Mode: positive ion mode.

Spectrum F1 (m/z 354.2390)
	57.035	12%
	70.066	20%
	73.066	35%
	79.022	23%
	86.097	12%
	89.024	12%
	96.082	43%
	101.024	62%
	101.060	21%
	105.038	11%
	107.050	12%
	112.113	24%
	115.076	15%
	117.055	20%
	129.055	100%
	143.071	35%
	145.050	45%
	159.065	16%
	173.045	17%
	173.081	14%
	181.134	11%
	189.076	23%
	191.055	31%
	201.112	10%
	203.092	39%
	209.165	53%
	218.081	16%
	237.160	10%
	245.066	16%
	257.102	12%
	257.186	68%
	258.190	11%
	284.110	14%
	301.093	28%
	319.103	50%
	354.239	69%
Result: Low-mass fragments fit 112.113 C7H14N+, 101.060 C5H9O2+, 101.024 C4H5O3+, 96.082 C6H10N+, 73.066 C4H9O+. Formula candidates: C18H32N3O4+ 0.30. Eluted at 3.3 min.

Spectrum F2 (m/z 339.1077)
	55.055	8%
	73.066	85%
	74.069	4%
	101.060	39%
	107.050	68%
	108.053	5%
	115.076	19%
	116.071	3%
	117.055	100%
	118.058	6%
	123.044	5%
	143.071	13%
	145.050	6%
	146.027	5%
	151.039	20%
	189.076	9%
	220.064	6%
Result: Low-mass fragments fit 117.055 C5H9O3+, 101.060 C5H9O2+, 73.066 C4H9O+, 55.055 C4H7+. Formula candidates: C16H19O8+ 0.73. Eluted at 3.3 min.

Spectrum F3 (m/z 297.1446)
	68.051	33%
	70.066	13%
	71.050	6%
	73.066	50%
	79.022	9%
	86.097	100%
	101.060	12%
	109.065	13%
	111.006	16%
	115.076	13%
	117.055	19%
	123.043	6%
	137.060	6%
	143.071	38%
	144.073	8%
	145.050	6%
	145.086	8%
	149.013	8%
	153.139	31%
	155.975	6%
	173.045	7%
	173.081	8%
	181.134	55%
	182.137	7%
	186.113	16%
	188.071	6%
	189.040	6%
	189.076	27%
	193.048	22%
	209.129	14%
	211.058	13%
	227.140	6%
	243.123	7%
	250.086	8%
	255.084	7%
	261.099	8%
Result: Low-mass fragments fit 153.139 C9H17N2+, 117.055 C5H9O3+, 86.097 C5H12N+, 73.066 C4H9O+, 68.051 C4H6N+. Commonly read as 86.097 (leucine or isoleucine immonium), though other structures fit. Formula candidates: C14H21N2O5+ 0.40. Eluted at 3.3 min.

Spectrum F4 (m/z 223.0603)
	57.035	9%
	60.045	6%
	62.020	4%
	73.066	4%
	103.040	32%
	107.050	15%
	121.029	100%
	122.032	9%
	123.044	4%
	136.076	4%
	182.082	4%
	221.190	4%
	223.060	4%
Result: Low-mass fragments fit 103.040 C4H7O3+, 57.035 C3H5O+. Formula candidates: C11H11O5+ 0.90. The first would be C11H10O5 as [M+H]+. Eluted at 3.3 min.

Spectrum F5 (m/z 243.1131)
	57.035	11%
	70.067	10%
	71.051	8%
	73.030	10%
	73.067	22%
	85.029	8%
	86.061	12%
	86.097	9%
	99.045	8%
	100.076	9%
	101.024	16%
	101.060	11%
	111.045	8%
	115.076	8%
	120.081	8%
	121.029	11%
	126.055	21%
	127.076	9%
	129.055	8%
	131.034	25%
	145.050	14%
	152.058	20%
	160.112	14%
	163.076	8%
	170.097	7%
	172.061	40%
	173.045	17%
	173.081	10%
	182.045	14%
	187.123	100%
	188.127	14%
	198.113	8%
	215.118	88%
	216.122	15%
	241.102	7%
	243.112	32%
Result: Precursor loses CO to 215.118. Tentative composition C14H15N2O2+. Another ion of the same compound would help confirm this. Estimated probability 0.62. Eluted at 3.3 min.

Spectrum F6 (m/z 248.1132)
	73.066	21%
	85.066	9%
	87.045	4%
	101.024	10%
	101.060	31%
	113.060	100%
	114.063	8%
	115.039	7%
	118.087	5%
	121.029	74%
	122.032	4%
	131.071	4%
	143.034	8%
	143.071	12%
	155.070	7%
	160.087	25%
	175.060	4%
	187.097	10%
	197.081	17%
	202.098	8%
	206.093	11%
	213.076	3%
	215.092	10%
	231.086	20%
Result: Low-mass fragments fit 160.087 C9H10N3+, 101.060 C5H9O2+, 101.024 C4H5O3+, 85.066 C5H9O+, 73.066 C4H9O+. Formula candidates: C11H14N5O2+ 0.09. Eluted at 3.3 min.

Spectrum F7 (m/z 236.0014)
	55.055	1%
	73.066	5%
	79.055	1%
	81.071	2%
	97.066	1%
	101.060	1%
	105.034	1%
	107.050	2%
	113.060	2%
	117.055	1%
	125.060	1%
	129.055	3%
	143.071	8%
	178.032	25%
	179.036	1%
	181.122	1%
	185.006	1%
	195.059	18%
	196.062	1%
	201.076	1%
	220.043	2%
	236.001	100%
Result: Unknown. Eluted at 3.4 min.

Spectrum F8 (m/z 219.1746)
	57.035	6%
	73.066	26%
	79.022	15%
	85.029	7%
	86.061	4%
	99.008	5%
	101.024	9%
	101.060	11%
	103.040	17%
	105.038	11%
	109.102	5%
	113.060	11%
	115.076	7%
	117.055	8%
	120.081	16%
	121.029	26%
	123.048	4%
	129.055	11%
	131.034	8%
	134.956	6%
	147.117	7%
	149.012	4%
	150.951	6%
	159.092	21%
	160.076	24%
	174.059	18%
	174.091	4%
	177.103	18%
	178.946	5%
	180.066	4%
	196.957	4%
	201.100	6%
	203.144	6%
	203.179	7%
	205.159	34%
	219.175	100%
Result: Low-mass fragments fit 147.117 C11H15+, 109.102 C8H13+, 73.066 C4H9O+, 57.035 C3H5O+. Eluted at 3.4 min.

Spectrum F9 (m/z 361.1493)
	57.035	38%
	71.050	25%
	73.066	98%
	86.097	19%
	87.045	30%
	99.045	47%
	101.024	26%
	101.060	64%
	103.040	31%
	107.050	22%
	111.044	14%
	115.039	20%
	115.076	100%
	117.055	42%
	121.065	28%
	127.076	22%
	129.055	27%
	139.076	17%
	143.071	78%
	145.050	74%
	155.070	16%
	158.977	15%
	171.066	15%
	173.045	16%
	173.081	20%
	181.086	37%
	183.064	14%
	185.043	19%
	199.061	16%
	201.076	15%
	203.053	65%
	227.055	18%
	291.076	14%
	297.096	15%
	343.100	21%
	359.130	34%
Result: Precursor loses C6H12O6 to 181.086. Low-mass fragments fit 117.055 C5H9O3+, 101.060 C5H9O2+, 99.045 C5H7O2+, 73.066 C4H9O+, 57.035 C3H5O+. Eluted at 3.4 min.

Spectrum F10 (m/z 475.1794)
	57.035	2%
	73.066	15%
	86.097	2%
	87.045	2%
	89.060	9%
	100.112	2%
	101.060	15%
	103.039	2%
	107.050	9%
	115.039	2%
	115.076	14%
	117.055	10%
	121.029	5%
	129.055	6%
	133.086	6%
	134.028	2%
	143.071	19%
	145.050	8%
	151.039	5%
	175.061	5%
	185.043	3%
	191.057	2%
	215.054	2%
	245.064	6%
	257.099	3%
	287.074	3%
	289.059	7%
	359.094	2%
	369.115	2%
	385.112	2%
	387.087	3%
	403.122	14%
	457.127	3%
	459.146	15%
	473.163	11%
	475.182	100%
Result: Low-mass fragments fit 117.055 C5H9O3+, 101.060 C5H9O2+, 89.060 C4H9O2+, 87.045 C4H7O2+, 73.066 C4H9O+. Commonly read as 89.060 (polyethylene glycol unit), though other structures fit. Eluted at 3.4 min.

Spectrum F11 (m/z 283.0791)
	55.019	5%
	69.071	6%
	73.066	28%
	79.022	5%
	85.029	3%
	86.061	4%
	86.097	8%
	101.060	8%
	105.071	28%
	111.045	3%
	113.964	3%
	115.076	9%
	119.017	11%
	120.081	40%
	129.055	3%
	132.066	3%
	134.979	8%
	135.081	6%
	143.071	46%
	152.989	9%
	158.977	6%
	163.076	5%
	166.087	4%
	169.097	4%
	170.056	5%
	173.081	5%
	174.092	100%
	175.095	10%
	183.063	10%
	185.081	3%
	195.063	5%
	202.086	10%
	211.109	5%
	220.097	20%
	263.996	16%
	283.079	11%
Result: Low-mass fragments fit 120.081 C8H10N+, 105.071 C8H9+, 101.060 C5H9O2+, 73.066 C4H9O+, 69.071 C5H9+. Commonly read as 120.081 (phenylalanine immonium), though other structures fit. Eluted at 3.4 min.

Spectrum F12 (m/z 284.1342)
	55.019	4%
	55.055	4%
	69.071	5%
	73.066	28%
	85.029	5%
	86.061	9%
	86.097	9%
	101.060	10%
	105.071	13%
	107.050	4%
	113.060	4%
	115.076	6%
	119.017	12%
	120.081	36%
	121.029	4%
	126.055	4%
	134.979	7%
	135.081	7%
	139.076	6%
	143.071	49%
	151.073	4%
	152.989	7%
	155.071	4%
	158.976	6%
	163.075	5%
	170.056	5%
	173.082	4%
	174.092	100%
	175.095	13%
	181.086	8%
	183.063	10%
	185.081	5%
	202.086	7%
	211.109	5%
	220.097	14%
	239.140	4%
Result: Low-mass fragments fit 101.060 C5H9O2+, 86.097 C5H12N+, 86.061 C4H8NO+, 73.066 C4H9O+, 69.071 C5H9+. Eluted at 3.4 min.

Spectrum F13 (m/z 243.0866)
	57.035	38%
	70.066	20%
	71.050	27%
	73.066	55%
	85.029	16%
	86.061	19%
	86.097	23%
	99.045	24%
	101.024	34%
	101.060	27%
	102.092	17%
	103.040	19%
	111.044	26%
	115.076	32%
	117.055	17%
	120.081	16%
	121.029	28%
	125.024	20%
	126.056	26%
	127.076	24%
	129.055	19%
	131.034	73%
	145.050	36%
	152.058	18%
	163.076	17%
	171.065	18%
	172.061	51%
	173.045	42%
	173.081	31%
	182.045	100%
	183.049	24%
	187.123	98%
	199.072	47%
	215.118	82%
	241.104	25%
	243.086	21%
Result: Precursor loses C5H8O4 to 111.044. Low-mass fragments fit 101.060 C5H9O2+, 101.024 C4H5O3+, 73.066 C4H9O+, 71.050 C4H7O+, 57.035 C3H5O+. Eluted at 3.4 min.

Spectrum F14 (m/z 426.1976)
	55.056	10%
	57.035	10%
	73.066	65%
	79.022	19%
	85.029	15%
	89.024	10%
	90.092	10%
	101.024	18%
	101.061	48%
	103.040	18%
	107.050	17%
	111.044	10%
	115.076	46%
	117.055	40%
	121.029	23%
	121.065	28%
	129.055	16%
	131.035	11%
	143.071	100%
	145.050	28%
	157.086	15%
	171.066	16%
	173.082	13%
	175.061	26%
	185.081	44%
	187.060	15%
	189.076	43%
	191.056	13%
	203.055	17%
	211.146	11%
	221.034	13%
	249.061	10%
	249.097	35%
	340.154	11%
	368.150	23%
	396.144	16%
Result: Low-mass fragments fit 117.055 C5H9O3+, 103.040 C4H7O3+, 101.061 C5H9O2+, 101.024 C4H5O3+, 73.066 C4H9O+. Formula candidates: C17H32NO11+ 0.54. Eluted at 3.4 min.

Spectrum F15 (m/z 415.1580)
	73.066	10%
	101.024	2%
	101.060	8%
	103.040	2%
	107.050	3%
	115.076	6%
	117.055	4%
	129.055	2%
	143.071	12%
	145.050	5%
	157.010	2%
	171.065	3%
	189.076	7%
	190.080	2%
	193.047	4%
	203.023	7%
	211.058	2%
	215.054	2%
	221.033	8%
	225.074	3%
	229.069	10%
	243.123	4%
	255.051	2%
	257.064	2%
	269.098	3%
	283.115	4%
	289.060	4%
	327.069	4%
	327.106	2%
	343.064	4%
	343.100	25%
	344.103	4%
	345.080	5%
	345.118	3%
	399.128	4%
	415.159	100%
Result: Precursor loses C5H8O4 to 283.115. Low-mass fragments fit 117.055 C5H9O3+, 107.050 C7H7O+, 103.040 C4H7O3+, 101.060 C5H9O2+, 73.066 C4H9O+. Eluted at 3.4 min.

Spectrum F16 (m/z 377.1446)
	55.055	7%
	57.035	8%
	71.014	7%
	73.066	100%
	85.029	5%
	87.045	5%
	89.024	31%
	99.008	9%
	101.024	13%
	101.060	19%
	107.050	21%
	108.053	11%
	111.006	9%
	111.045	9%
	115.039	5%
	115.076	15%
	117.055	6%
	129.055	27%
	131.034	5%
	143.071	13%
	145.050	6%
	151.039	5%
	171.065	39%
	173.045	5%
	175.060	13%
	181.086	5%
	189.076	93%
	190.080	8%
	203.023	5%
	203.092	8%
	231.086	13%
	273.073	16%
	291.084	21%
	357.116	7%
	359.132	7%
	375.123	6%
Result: Precursor loses C6H10O4 to 231.086. Tentative composition C16H25O10+. Estimated probability 0.57. Eluted at 3.4 min.

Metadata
Organism: Fusarium fujikuroi
Mass spectrometer: Q Exactive
Study design: Fusarium fujikuroi was grown in high- or low-nitrogen ICI medium, with or without conditioned medium from Ralstonia solanacearum GMI1000 or its ralsolamycin-deficient ΔrmyA mutant. The study asks how the bacterial lipopeptide ralsolamycin changes fungal secondary metabolite production.
Material: culture extract
Medium: high-nitrogen ICI medium (60 mM NH4NO3)
Treatment: conditioned medium of R. solanacearum ΔrmyA mutant (no ralsolamycin)
Study: Fusarium
